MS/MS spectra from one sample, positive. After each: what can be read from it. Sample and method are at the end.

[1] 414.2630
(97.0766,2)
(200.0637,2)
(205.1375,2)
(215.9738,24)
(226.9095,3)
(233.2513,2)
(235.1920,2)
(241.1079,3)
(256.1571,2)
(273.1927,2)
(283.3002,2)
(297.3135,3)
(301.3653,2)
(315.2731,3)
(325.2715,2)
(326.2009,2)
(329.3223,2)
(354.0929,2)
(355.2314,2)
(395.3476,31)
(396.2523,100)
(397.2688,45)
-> Neutral losses: H2O to 396.2523. Likely formula C25H35NO4 ([M+H]+, ion C25H36NO4+). A better scan would help confirm this. Estimated probability 0.92. tR 33.2 min.
Chance of each structure for C25H35NO4 [M+H]+: CCC(C)CC(C)CCC1CCCC(c2c(O)c(-c3ccc(O)cc3)c[nH]c2=O)O1 (0.19); CCC(C)CC(C)CCC1CCCC(c2c(O)c(-c3ccccc3)cn(O)c2=O)O1 (in silico) (0.03); other (0.78)

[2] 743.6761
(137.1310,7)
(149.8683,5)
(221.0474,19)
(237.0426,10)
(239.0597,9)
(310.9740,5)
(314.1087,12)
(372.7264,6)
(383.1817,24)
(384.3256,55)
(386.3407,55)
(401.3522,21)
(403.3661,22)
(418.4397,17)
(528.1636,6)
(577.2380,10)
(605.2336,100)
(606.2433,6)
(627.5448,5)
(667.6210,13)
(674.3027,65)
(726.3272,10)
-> The ion is C49H88N2NaO+. A better scan would help confirm this. tR 33.2 min.

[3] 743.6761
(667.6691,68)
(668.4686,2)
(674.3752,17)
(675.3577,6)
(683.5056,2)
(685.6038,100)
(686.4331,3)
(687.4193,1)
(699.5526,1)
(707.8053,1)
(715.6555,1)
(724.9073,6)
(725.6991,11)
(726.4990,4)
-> The ion is C49H88N2NaO+. A better scan would help confirm this. tR 33.2 min.

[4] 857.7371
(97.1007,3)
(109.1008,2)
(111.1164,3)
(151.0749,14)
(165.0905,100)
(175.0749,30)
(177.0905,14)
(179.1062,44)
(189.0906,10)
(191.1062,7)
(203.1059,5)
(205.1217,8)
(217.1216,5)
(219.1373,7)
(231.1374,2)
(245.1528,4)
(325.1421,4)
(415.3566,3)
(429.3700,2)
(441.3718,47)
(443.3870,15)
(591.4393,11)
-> Low-mass fragments fit 165.0905 C10H13O2+, 151.0749 C9H11O2+. No formula scored well. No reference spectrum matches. tR 33.2 min.

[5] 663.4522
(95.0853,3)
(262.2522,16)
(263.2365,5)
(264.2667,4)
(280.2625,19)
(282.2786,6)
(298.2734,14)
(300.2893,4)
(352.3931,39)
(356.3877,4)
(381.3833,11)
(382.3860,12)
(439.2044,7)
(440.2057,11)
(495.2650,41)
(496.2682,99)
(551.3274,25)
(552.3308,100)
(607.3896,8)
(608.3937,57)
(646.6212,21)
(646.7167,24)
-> The ion is C42H64O4P+. Much of the strong signal is not assigned to this ion. tR 33.3 min.

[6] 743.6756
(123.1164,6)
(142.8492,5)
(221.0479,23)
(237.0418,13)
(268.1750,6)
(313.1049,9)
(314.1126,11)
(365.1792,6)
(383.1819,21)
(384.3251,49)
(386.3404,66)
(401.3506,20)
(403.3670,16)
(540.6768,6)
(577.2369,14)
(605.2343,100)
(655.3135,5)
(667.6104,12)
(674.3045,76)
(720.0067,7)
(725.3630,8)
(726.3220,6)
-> Ion formula probably C49H88N2NaO+. A better scan would help confirm this. tR 33.4 min.

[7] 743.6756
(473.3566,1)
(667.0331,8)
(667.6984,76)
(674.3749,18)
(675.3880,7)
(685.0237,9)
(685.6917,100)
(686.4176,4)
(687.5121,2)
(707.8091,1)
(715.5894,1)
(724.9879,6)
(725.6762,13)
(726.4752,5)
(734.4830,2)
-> Ion formula probably C49H88N2NaO+. A better scan would help confirm this. Much of the strong signal is not assigned to this ion. tR 33.4 min.

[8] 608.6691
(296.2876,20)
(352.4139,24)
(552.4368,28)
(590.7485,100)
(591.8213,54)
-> Reads as inorganic or metal-containing ion. A better scan would help confirm this. Estimated probability 0.78. tR 33.4 min.

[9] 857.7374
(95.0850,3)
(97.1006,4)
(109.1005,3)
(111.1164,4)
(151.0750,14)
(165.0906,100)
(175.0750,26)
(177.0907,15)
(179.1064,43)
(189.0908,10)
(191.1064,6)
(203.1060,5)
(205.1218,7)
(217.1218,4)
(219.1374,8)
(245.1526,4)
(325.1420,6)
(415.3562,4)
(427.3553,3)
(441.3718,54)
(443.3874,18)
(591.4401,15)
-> Low-mass fragments fit 165.0906 C10H13O2+, 151.0750 C9H11O2+. No formula scored well. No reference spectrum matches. tR 33.5 min.

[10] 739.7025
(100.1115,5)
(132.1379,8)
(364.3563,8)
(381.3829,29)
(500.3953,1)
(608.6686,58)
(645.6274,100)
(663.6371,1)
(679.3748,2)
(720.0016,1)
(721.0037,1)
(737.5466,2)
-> Low-mass fragments fit 132.1379 C7H18NO+, 100.1115 C6H14N+. Tentative formulas, best first: C49H91N2O2+ 0.58. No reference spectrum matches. tR 33.5 min.

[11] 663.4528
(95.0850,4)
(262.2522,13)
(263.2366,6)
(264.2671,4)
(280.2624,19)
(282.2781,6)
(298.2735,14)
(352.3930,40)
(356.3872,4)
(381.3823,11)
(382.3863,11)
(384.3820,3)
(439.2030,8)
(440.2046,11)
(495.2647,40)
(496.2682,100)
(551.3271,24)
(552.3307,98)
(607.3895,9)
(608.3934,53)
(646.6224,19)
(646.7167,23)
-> The ion is C42H64O4P+. Much of the strong signal is not assigned to this ion. tR 33.5 min.

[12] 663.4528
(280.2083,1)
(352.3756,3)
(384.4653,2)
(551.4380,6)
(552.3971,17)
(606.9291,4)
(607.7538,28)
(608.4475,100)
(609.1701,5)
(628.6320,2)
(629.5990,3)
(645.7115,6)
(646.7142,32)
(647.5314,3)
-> The ion is C42H64O4P+. A better scan would help confirm this. Much of the strong signal is not assigned to this ion. tR 33.5 min.

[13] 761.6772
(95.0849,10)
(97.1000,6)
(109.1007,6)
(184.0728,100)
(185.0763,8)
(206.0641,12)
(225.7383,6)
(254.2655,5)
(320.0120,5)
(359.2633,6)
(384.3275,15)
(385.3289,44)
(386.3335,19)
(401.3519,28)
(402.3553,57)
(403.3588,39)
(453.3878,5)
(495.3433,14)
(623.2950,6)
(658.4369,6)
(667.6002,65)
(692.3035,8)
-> Low-mass fragments fit 109.1007 C8H13+, 95.0849 C7H11+. No formula scored well. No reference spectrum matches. tR 33.5 min.

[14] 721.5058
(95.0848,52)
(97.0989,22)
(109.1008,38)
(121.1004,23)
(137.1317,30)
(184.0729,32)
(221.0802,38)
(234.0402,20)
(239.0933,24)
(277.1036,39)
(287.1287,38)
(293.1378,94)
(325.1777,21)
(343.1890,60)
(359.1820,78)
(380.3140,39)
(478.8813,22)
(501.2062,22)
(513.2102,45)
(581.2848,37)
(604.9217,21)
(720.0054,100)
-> Low-mass fragments fit 137.1317 C10H17+, 109.1008 C8H13+, 95.0848 C7H11+. No formula scored well. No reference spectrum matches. tR 33.5 min.

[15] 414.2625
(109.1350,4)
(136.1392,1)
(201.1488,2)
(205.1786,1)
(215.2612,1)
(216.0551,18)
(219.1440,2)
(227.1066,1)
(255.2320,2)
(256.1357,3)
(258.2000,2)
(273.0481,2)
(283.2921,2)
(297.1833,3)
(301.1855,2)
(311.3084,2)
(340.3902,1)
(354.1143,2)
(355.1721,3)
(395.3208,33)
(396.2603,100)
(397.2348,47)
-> Ion formula probably C25H36NO4+. tR 33.5 min.

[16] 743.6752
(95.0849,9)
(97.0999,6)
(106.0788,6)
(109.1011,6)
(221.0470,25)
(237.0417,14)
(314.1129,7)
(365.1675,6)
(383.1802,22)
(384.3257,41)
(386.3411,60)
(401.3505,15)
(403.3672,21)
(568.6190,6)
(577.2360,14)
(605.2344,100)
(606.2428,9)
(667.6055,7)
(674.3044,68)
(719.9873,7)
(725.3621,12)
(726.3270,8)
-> Ion formula probably C49H88N2NaO+. A better scan would help confirm this. tR 33.6 min.

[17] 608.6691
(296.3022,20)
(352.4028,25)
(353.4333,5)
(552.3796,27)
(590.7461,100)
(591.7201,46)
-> Reads as inorganic or metal-containing ion. A better scan would help confirm this. Estimated probability 0.78. tR 33.6 min.

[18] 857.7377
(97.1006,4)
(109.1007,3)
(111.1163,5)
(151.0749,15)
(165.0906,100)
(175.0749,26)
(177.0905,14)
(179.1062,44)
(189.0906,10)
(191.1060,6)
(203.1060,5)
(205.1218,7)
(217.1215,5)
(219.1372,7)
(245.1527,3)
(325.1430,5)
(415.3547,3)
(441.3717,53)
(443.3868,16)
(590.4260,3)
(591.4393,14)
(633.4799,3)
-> Low-mass fragments fit 165.0906 C10H13O2+, 151.0749 C9H11O2+. No formula scored well. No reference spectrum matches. tR 33.6 min.

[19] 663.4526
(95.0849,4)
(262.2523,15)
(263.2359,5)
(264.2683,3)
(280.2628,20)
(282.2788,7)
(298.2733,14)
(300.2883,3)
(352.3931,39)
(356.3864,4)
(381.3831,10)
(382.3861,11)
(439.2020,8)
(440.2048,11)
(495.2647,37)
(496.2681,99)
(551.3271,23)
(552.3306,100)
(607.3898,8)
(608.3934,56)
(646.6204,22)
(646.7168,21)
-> The ion is C42H64O4P+. Much of the strong signal is not assigned to this ion. tR 33.7 min.

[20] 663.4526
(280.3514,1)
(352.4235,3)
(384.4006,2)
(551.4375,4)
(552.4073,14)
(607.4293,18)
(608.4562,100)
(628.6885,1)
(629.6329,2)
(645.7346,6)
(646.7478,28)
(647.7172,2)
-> The ion is C42H64O4P+. A better scan would help confirm this. Much of the strong signal is not assigned to this ion. tR 33.7 min.

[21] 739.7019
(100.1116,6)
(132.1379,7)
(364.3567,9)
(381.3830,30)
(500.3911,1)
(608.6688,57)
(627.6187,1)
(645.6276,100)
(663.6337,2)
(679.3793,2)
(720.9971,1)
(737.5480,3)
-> Low-mass fragments fit 132.1379 C7H18NO+, 100.1116 C6H14N+. Tentative formulas, best first: C49H91N2O2+ 0.46. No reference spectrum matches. tR 33.7 min.

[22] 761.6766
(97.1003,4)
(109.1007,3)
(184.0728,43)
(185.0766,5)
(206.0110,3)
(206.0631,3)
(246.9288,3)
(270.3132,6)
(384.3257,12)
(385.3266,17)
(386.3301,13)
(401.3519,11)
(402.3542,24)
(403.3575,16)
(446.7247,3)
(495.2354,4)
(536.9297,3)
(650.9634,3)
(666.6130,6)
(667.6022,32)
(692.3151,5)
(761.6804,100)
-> Low-mass fragments fit 109.1007 C8H13+, 97.1003 C7H13+. No formula scored well. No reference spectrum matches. tR 33.7 min.

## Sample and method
Source given for the study: soil microbial community
Instrument: LTQ Orbitrap Velos Pro
Study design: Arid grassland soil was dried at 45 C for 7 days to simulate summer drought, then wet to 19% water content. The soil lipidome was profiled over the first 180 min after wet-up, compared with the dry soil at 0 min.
Sample metadata: method: LC-MS/MS positive mode, reversed-phase lipidomics; time: 30 min after wet-up; material: arid grassland soil; treatment: rewetting with water to 19% gravimetric water
Data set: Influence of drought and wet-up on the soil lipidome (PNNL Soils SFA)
